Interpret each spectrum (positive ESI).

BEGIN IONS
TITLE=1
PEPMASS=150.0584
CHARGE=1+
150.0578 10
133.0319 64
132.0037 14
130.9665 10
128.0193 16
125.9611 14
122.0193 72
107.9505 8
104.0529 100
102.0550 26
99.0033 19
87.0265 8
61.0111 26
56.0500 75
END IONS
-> [M+H]+ of C5H11NO2S; best candidate, uncertain: Methionine, CSCCC(N)C(=O)O. (p = 0.62). Retention 9 s.
Candidates for C5H11NO2S [M+H]+, with the chance of each: 0.62 Methionine, CSCCC(N)C(=O)O; 0.38 none of these
Fragment ions: 150.0578 C5H12NO2S+ precursor; 133.0319 C5H9O2S+ loss of NH3; 104.0529 C4H10NS+ loss of CH2O2; 102.0550 C4H8NO2+ loss of CH4S; 87.0265 C4H7S+ loss of CH5NO2; 61.0111 C2H5S+ loss of C3H7NO2; 56.0500 C3H6N+ loss of C2H6O2S

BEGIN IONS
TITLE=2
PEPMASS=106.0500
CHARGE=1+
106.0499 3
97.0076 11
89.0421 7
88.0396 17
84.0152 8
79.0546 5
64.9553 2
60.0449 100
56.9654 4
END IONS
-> [M+H]+ of C3H7NO3, probably SERINE, NC(CO)C(=O)O. (p = 0.85). Retention 11 s.
Candidates for C3H7NO3 [M+H]+, with the chance of each: 0.85 SERINE, NC(CO)C(=O)O; 0.15 none of these
Fragment ions: 106.0499 C3H8NO3+ precursor; 88.0396 C3H6NO2+ loss of H2O; 60.0449 C2H6NO+ loss of CH2O2

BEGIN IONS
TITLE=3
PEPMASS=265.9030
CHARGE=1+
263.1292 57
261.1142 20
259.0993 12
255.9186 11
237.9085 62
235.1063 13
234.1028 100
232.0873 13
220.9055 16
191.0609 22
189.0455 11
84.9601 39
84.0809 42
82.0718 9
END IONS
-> Reads as inorganic or metal-containing ion. This scan alone may not settle the call. (p = 0.78). Retention 11 s.

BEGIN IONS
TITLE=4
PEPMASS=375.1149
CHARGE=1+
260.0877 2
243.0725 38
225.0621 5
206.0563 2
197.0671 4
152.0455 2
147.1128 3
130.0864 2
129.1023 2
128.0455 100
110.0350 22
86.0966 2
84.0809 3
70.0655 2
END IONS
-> [M+H]+ of C13H18N4O9, probably Nc1c(C(=O)NC(CC(=O)O)C(=O)O)ncn1C1OC(CO)C(O)C1O. (p = 0.73). Retention 22 s.
Candidates for C13H18N4O9 [M+H]+, with the chance of each: 0.73 Nc1c(C(=O)NC(CC(=O)O)C(=O)O)ncn1C1OC(CO)C(O)C1O; 0.27 none of these
Fragment ions: 243.0725 C8H11N4O5+ loss of C5H8O4; 225.0621 C8H9N4O4+ loss of C5H10O5; 197.0671 C7H9N4O3+ loss of C6H10O6; 128.0455 C4H6N3O2+; 110.0350 C4H4N3O+

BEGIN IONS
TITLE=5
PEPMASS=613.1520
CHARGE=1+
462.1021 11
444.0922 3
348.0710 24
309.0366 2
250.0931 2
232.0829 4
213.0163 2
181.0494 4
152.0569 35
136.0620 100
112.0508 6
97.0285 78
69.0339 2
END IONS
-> Ion C20H26N10O11P+, likely [M+H]+ of C20H25N10O11P; structure open. (p = 0.98). Retention 23 s.
Candidates for C20H25N10O11P [M+H]+, with the chance of each: 0.14 Nc1nc2c(ncn2C2OC(CO)C(OP(=O)(O)OCC3OC(n4cnc5c(N)ncnc54)C(O)C3O)C2O)c(=O)[nH]1; 0.10 Nc1nc2c(ncn2C2OC(CO)C(O)C2OP(=O)(O)OCC2OC(n3cnc4c(N)ncnc43)C(O)C2O)c(=O)[nH]1; 0.08 Nc1nc2c(ncn2C2OC(COP(=O)(O)OC3C(CO)OC(n4cnc5c(N)ncnc54)C3O)C(O)C2O)c(=O)[nH]1; 0.68 none of these
Fragment ions: 152.0569 C5H6N5O+; 136.0620 C5H6N5+; 112.0508 C4H6N3O+; 97.0285 C5H5O2+

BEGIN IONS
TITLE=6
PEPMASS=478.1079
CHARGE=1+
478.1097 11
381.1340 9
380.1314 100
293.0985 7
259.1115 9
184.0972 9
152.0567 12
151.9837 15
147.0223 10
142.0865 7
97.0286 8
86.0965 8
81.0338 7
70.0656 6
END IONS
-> Neutral losses: H3PO4 to 380.1314. Fragments with one fitting formula: 142.0865 C7H12NO2+, 97.0286 C5H5O2+, 86.0965 C5H12N+, 81.0338 C5H5O+, 70.0656 C4H8N+. Retention 24 s.

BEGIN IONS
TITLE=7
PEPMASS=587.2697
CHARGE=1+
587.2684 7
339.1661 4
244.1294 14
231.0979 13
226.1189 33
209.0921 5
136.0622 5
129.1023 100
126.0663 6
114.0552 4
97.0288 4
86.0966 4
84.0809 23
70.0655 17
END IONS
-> Fragments with one fitting formula: 129.1023 C6H13N2O+, 126.0663 C5H8N3O+, 84.0809 C5H10N+, 70.0655 C4H8N+. Retention 24 s.

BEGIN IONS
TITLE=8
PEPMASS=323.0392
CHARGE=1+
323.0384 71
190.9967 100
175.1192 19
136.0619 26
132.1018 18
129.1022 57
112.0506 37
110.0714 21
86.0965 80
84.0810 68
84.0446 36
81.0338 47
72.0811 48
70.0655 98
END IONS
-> Neutral losses: C5H8O4 to 190.9967. Fragments with one fitting formula: 136.0619 C5H6N5+, 112.0506 C4H6N3O+, 110.0714 C5H8N3+, 86.0965 C5H12N+, 84.0810 C5H10N+, 84.0446 C4H6NO+, 81.0338 C5H5O+, 72.0811 C4H10N+, 70.0655 C4H8N+. Retention 25 s.

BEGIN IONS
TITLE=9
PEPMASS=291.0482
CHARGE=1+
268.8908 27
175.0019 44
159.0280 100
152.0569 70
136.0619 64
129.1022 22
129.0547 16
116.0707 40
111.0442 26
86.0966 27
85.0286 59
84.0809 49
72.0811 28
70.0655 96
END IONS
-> Fragments with one fitting formula: 129.0547 C6H9O3+, 116.0707 C5H10NO2+, 111.0442 C6H7O2+, 86.0966 C5H12N+, 85.0286 C4H5O2+, 84.0809 C5H10N+, 72.0811 C4H10N+, 70.0655 C4H8N+. Retention 25 s.

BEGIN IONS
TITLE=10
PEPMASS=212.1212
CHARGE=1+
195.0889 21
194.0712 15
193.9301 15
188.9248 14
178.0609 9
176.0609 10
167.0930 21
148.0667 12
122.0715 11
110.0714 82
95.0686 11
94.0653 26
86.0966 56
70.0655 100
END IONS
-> Fragments with one fitting formula: 110.0714 C5H8N3+, 94.0653 C6H8N+, 86.0966 C5H12N+, 70.0655 C4H8N+. Formula candidates: C10H18N3S+ (48% of fragment height). Retention 27 s.

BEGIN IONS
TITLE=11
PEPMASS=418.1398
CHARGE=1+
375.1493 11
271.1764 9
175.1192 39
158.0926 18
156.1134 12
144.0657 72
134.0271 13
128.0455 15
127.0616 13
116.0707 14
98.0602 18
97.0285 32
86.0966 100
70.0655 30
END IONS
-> Fragments with one fitting formula: 158.0926 C6H12N3O2+, 156.1134 C7H14N3O+, 144.0657 C6H10NO3+, 116.0707 C5H10NO2+, 98.0602 C5H8NO+, 97.0285 C5H5O2+, 86.0966 C5H12N+, 70.0655 C4H8N+. Retention 35 s.

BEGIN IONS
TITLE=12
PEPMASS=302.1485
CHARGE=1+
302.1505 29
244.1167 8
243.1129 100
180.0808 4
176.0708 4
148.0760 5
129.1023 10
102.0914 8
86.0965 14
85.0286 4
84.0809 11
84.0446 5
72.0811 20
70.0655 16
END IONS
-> Ion C16H20N3O3+, likely [M+H]+ of C16H19N3O3; structure open. (p = 0.72). Retention 35 s.
Fragment ions: 302.1505 C16H20N3O3+ precursor; 243.1129 C14H15N2O2+ loss of C2H5NO; 176.0708 C10H10NO2+ loss of C6H10N2O; 148.0760 C9H10NO+ loss of C7H10N2O2; 129.1023 C6H13N2O+ loss of C10H7NO2; 102.0914 C5H12NO+; 86.0965 C5H12N+; 85.0286 C4H5O2+; 84.0809 C5H10N+; 84.0446 C4H6NO+; 72.0811 C4H10N+; 70.0655 C4H8N+

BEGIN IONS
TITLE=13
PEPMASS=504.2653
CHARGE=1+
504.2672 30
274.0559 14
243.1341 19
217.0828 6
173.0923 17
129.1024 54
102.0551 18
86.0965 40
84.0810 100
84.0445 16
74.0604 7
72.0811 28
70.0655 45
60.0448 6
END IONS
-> Best ion formula, uncertain: C21H38N5O9+. Another ion of the same compound would help confirm this. (p = 0.54). Retention 36 s.
Fragment ions: 504.2672 C21H38N5O9+ precursor; 274.0559 C10H12NO8+; 243.1341 C11H19N2O4+; 217.0828 C8H13N2O5+; 173.0923 C7H13N2O3+; 129.1024 C6H13N2O+; 102.0551 C4H8NO2+; 86.0965 C5H12N+; 84.0810 C5H10N+; 84.0445 C4H6NO+; 74.0604 C3H8NO+; 72.0811 C4H10N+; 70.0655 C4H8N+; 60.0448 C2H6NO+

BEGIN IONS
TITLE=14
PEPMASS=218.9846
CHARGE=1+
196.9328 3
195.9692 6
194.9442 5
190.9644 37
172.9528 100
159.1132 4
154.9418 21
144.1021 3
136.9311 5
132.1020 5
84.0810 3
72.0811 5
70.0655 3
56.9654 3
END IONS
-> Reads as inorganic or metal-containing ion. (p = 0.80). Retention 43 s.

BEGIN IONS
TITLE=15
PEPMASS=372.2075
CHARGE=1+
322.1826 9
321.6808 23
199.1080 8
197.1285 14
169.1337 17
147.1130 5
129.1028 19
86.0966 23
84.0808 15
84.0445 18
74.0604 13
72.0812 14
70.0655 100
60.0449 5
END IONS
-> Fragments with one fitting formula: 169.1337 C9H17N2O+, 129.1028 C6H13N2O+, 86.0966 C5H12N+, 84.0808 C5H10N+, 84.0445 C4H6NO+, 74.0604 C3H8NO+, 72.0812 C4H10N+, 70.0655 C4H8N+. Retention 51 s.

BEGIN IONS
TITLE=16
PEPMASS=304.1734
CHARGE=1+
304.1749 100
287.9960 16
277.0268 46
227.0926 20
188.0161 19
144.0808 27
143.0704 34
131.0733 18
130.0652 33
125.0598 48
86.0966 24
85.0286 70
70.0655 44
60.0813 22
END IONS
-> Ion C14H26NO6+, likely [M+H]+ of C14H25NO6; structure open. (p = 0.86). Retention 54 s.
Fragment ions: 304.1749 C14H26NO6+ precursor; 227.0926 C11H15O5+ loss of C3H11NO; 144.0808 C10H10N+ loss of C4H16O6; 143.0704 C7H11O3+ loss of C7H15NO3; 131.0733 C9H9N+•; 130.0652 C9H8N+ loss of C5H18O6; 125.0598 C7H9O2+ loss of C7H17NO4; 86.0966 C5H12N+; 85.0286 C4H5O2+; 70.0655 C4H8N+; 60.0813 C3H10N+

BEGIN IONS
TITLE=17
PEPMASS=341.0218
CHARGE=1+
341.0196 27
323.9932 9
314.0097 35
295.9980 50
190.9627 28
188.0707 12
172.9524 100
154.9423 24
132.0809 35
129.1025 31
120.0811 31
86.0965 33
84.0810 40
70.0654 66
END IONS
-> Fragments with one fitting formula: 132.0809 C9H10N+, 129.1025 C6H13N2O+, 120.0811 C8H10N+, 86.0965 C5H12N+, 84.0810 C5H10N+, 70.0654 C4H8N+. Retention 55 s.

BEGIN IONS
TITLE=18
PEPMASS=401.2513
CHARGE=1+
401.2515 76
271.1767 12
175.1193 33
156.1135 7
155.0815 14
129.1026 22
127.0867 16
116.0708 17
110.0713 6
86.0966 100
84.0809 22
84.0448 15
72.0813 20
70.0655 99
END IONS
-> Best ion formula, uncertain: C17H33N6O5+. (p = 0.57). Retention 65 s.
Fragment ions: 401.2515 C17H33N6O5+ precursor; 271.1767 C12H23N4O3+ loss of C5H10N2O2; 175.1193 C6H15N4O2+; 156.1135 C7H14N3O+; 155.0815 C7H11N2O2+; 129.1026 C6H13N2O+; 127.0867 C6H11N2O+; 116.0708 C5H10NO2+; 110.0713 C5H8N3+; 86.0966 C5H12N+; 84.0809 C5H10N+; 84.0448 C4H6NO+; 72.0813 C4H10N+; 70.0655 C4H8N+

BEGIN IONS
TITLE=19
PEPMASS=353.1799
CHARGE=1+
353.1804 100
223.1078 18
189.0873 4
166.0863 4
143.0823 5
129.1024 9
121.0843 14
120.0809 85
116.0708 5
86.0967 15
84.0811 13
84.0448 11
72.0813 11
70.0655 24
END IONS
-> Ion C14H26N4NaO5+, likely [M+Na]+ of C14H26N4O5; structure open. Another ion of the same compound would help confirm this. (p = 0.81). Retention 66 s.
Fragment ions: 353.1804 C14H26N4NaO5+ precursor; 223.1078 C11H15N2O3+ loss of C3H11N2NaO2; 189.0873 C7H13N2O4+ loss of C7H13N2NaO; 166.0863 C9H12NO2+ loss of C5H14N3NaO3; 129.1024 C6H13N2O+; 120.0809 C8H10N+; 116.0708 C5H10NO2+; 86.0967 C5H12N+; 84.0811 C5H10N+; 84.0448 C4H6NO+; 72.0813 C4H10N+; 70.0655 C4H8N+

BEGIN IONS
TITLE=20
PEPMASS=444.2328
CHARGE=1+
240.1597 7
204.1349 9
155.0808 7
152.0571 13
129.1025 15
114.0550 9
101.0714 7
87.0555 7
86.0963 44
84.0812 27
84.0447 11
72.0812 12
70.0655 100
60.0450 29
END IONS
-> Fragments with one fitting formula: 129.1025 C6H13N2O+, 114.0550 C5H8NO2+, 101.0714 C4H9N2O+, 87.0555 C3H7N2O+, 86.0963 C5H12N+, 84.0812 C5H10N+, 84.0447 C4H6NO+, 72.0812 C4H10N+, 70.0655 C4H8N+, 60.0450 C2H6NO+. Retention 66 s.

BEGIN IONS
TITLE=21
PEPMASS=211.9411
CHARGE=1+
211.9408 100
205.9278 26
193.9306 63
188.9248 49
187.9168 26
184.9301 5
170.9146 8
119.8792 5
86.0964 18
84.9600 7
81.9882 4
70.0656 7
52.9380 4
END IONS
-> Reads as inorganic or metal-containing ion. (p = 0.80). Retention 70 s.

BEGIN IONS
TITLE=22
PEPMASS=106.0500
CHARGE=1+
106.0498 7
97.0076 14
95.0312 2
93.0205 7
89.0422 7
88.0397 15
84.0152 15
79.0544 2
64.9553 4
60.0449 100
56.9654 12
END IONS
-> [M+H]+ of C3H7NO3; best candidate, uncertain: SERINE, NC(CO)C(=O)O. This scan alone may not settle the call. (p = 0.53). Retention 87 s.
Candidates for C3H7NO3 [M+H]+, with the chance of each: 0.53 SERINE, NC(CO)C(=O)O; 0.05 Isoserine, NCC(O)C(=O)O; 0.03 [(1S)-1-carboxyethyl]-oxidoazanium, CC([NH2+][O-])C(=O)O; 0.39 none of these
Fragment ions: 106.0498 C3H8NO3+ precursor; 88.0397 C3H6NO2+ loss of H2O; 60.0449 C2H6NO+ loss of CH2O2

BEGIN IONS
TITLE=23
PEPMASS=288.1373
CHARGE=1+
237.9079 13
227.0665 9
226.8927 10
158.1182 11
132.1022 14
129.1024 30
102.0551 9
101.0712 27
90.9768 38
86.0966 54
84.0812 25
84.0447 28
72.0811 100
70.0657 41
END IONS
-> Fragments with one fitting formula: 158.1182 C8H16NO2+, 132.1022 C6H14NO2+, 129.1024 C6H13N2O+, 102.0551 C4H8NO2+, 101.0712 C4H9N2O+, 86.0966 C5H12N+, 84.0812 C5H10N+, 84.0447 C4H6NO+, 72.0811 C4H10N+, 70.0657 C4H8N+. Formula candidates: C12H22N3O3S+ (72% of fragment height). Retention 91 s.

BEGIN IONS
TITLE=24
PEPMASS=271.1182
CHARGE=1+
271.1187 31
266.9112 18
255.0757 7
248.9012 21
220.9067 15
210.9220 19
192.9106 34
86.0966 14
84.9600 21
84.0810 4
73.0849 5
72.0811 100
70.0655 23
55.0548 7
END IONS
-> Fragments with one fitting formula: 86.0966 C5H12N+, 72.0811 C4H10N+, 70.0655 C4H8N+, 55.0548 C4H7+. Retention 121 s.

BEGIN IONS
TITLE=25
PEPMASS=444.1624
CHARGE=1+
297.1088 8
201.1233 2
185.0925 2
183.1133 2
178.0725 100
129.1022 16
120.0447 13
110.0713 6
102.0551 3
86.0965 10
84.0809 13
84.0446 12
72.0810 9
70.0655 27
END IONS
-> [M+H]+ of C19H21N7O6; best candidate, uncertain: Dihydrofolic acid, Nc1nc(=O)c2c([nH]1)NCC(CNc1ccc(C(=O)NC(CCC(=O)O)C(=O)O)cc1)=N2. (p = 0.69). Retention 122 s.
Candidates for C19H21N7O6 [M+H]+, with the chance of each: 0.69 Dihydrofolic acid, Nc1nc(=O)c2c([nH]1)NCC(CNc1ccc(C(=O)NC(CCC(=O)O)C(=O)O)cc1)=N2; 0.31 none of these
Fragment ions: 178.0725 C7H8N5O+; 129.1022 C6H13N2O+; 120.0447 C7H6NO+; 110.0713 C5H8N3+; 86.0965 C5H12N+; 84.0809 C5H10N+; 84.0446 C4H6NO+; 72.0810 C4H10N+; 70.0655 C4H8N+

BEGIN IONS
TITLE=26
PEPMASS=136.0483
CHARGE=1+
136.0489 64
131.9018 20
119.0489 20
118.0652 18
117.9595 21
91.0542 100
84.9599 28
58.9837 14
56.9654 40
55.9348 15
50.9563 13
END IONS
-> Best ion formula, uncertain: C4H7N3NaO+. Another ion of the same compound would help confirm this. Retention 124 s.

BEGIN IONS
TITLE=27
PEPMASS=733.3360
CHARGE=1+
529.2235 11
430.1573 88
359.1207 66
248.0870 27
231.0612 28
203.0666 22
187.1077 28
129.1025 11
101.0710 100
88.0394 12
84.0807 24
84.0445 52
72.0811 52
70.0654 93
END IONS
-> Best ion formula, uncertain: C29H49N8O14+. (p = 0.66). Retention 139 s.
Fragment ions: 248.0870 C8H14N3O6+; 231.0612 C8H11N2O6+; 203.0666 C7H11N2O5+; 187.1077 C8H15N2O3+; 129.1025 C6H13N2O+; 101.0710 C4H9N2O+; 88.0394 C3H6NO2+; 84.0807 C5H10N+; 84.0445 C4H6NO+; 72.0811 C4H10N+; 70.0654 C4H8N+

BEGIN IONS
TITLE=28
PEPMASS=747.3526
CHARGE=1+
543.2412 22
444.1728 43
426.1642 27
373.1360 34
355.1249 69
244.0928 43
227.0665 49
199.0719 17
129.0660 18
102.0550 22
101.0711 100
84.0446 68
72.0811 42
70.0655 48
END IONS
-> Ion C30H51N8O14+, likely [M+H]+ of C30H50N8O14; structure open. (p = 0.71). Retention 139 s.
Fragment ions: 244.0928 C9H14N3O5+; 227.0665 C9H11N2O5+; 129.0660 C5H9N2O2+; 102.0550 C4H8NO2+; 101.0711 C4H9N2O+; 84.0446 C4H6NO+; 72.0811 C4H10N+; 70.0655 C4H8N+

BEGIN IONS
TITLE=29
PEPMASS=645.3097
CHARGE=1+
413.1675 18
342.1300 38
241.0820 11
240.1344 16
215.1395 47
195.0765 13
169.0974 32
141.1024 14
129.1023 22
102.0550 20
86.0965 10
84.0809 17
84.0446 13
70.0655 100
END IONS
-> Ion C27H45N6O12+, likely [M+H]+ of C27H44N6O12; structure open. (p = 0.89). Retention 148 s.
Fragment ions: 342.1300 C14H20N3O7+; 241.0820 C10H13N2O5+; 240.1344 C11H18N3O3+; 215.1395 C10H19N2O3+; 195.0765 C9H11N2O3+; 169.0974 C8H13N2O2+; 141.1024 C7H13N2O+; 129.1023 C6H13N2O+; 102.0550 C4H8NO2+; 86.0965 C5H12N+; 84.0809 C5H10N+; 84.0446 C4H6NO+; 70.0655 C4H8N+
